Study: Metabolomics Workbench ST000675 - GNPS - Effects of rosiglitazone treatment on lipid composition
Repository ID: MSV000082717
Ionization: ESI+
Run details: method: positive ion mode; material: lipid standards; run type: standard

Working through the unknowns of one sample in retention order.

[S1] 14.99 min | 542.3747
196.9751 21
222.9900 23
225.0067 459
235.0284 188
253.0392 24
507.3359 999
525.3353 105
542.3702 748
Precursor loses H2O + NH3 to 507.3359. Tentative formulas, best first: C26H58NO6P2+ (score 0.08, explains 100%).

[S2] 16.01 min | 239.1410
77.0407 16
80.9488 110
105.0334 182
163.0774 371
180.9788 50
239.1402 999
Tentative formulas, best first: C9H23N2O3S+ (score 0.11, explains 68%).

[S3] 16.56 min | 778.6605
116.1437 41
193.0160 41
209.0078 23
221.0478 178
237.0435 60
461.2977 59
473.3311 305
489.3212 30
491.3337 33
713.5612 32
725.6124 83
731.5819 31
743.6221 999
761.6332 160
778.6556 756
Precursor loses NH3 to 761.6332, H2O + NH3 to 743.6221.

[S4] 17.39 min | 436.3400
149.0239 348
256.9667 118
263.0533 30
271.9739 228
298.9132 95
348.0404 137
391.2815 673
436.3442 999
Best ion formula, uncertain: C26H46NO4+. This ion alone may not settle the call. Confidence 0.54.
Peaks: 149.0239 = C8H5O3+; 391.2815 = C24H39O4+; 436.3442 = C26H46NO4+ precursor

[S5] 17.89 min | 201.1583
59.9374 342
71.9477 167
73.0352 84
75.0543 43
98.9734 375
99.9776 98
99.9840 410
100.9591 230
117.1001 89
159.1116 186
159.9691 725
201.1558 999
Precursor loses C3H6 to 159.1116. Fragments with one fitting formula: 75.0543 C2H7N2O+.

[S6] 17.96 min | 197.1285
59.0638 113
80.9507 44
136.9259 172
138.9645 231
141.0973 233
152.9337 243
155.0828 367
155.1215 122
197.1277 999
Best ion formula, uncertain: C10H17N2O2+. This ion alone may not settle the call.

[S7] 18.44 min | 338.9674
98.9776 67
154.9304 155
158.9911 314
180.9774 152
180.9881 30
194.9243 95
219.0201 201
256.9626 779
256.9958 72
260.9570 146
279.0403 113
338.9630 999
Reads as inorganic or metal-containing ion. Confidence 0.80.

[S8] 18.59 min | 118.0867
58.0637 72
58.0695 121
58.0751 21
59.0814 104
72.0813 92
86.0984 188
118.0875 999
Best ion formula, uncertain: C5H12NO2+.

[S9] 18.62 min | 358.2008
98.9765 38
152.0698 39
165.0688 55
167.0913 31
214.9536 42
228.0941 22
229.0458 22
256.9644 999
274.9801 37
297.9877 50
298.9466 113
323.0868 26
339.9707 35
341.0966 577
Reads as metal adduct ion. Confidence 0.62.
